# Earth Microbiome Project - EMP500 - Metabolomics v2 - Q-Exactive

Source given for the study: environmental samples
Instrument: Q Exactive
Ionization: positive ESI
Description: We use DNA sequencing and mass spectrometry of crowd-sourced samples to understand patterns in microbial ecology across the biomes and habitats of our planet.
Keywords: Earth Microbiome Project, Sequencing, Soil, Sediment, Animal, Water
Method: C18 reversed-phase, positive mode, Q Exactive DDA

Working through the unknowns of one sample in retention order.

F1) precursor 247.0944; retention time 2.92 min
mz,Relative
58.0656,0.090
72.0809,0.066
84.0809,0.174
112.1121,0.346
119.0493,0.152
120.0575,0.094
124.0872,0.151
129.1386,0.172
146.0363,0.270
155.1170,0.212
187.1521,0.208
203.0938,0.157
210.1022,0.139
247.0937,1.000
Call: By mass alone: 124.0872 C6H10N3+, 112.1121 C7H14N+, 84.0809 C5H10N+, 72.0809 C4H10N+, 58.0656 C3H8N+. Commonly read as 84.0809 (lysine or pipecolate immonium), though other structures fit. No formula scored well. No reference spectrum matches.

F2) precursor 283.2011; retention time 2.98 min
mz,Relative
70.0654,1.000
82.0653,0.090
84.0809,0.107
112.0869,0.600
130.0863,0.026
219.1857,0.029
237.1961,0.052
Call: The ion is C15H27N2O3+. Likely class: Carboxylic acids and derivatives. A better scan would help confirm this.
Peaks:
m/z 70.0654 C4H8N+
m/z 82.0653 C5H8N+
m/z 84.0809 C5H10N+
m/z 237.1961 C14H25N2O+ (CH2O2 lost)

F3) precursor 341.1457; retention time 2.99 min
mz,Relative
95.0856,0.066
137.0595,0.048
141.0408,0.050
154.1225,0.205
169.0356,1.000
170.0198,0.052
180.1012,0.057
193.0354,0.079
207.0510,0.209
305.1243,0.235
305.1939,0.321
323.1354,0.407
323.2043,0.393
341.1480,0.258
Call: Ion C14H21N4O6+, likely [M+H]+ of C14H20N4O6; structure open. Likely class: Imidazopyrimidines.
Peaks:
m/z 95.0856 C7H11+
m/z 137.0595 C8H9O2+
m/z 141.0408 C4H5N4O2+
m/z 154.1225 C9H16NO+
m/z 169.0356 C5H5N4O3+
m/z 170.0198 C5H4N3O4+
m/z 180.1012 C10H14NO2+
m/z 193.0354 C7H5N4O3+
m/z 207.0510 C8H7N4O3+
m/z 305.1243 C14H17N4O4+ (2 H2O lost)
m/z 323.1354 C14H19N4O5+ (H2O lost)
m/z 341.1480 C14H21N4O6+ (precursor)

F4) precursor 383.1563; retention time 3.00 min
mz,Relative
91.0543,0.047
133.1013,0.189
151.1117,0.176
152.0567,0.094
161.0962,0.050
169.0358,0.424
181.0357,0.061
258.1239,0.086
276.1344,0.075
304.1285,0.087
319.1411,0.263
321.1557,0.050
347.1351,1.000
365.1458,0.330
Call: Ion formula probably C16H23N4O7+.
Peaks:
m/z 91.0543 C7H7+
m/z 151.1117 C10H15O+
m/z 161.0962 C11H13O+
m/z 169.0358 C5H5N4O3+
m/z 181.0357 C6H5N4O3+
m/z 258.1239 C14H16N3O2+
m/z 276.1344 C14H18N3O3+
m/z 304.1285 C15H18N3O4+ (CH5NO3 lost)
m/z 321.1557 C15H21N4O4+ (CH2O3 lost)
m/z 347.1351 C16H19N4O5+ (2 H2O lost)
m/z 365.1458 C16H21N4O6+ (H2O lost)

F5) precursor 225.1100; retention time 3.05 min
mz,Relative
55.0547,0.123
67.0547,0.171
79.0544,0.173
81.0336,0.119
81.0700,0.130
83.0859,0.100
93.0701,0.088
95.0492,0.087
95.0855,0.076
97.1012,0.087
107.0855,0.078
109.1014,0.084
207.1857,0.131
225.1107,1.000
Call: By mass alone: 109.1014 C8H13+, 97.1012 C7H13+, 95.0855 C7H11+, 83.0859 C6H11+, 81.0700 C6H9+, 67.0547 C5H7+, 55.0547 C4H7+. No formula scored well. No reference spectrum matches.

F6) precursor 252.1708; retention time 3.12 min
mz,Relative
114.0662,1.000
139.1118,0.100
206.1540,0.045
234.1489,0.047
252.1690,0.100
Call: Formula candidates: C13H22N3O2+ 0.73. The first would be C13H21N3O2 as [M+H]+. If C13H22N3O2+: peaks explained: 139.1118 C9H15O+, 114.0662 C4H8N3O+. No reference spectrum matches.

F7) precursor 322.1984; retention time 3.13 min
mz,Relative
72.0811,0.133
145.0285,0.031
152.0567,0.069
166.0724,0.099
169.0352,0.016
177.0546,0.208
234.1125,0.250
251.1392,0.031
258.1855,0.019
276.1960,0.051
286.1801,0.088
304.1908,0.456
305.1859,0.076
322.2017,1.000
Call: Ion formula probably C18H28NO4+.
Peaks:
m/z 72.0811 C4H10N+
m/z 145.0285 C9H5O2+
m/z 177.0546 C10H9O3+
m/z 234.1125 C13H16NO3+ (C5H12O lost)
m/z 258.1855 C17H24NO+ (CH2O2 + H2O lost)
m/z 276.1960 C17H26NO2+ (CH2O2 lost)
m/z 286.1801 C18H24NO2+ (2 H2O lost)
m/z 304.1908 C18H26NO3+ (H2O lost)
m/z 322.2017 C18H28NO4+ (precursor)

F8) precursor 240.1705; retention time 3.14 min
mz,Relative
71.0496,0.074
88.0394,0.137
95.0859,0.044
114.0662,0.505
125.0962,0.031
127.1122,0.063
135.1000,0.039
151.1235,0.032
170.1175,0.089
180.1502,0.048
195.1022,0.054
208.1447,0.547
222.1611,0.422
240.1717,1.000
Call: Ion C12H22N3O2+, likely [M+H]+ of C12H21N3O2; structure open.
Peaks:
m/z 71.0496 C4H7O+
m/z 88.0394 C3H6NO2+
m/z 95.0859 C7H11+
m/z 114.0662 C4H8N3O+
m/z 125.0962 C8H13O+
m/z 127.1122 C8H15O+
m/z 151.1235 C9H15N2+ (C3H7NO2 lost)
m/z 170.1175 C9H16NO2+ (C3H6N2 lost)
m/z 180.1502 C10H18N3+ (C2H4O2 lost)
m/z 208.1447 C11H18N3O+ (CH4O lost)
m/z 240.1717 C12H22N3O2+ (precursor)
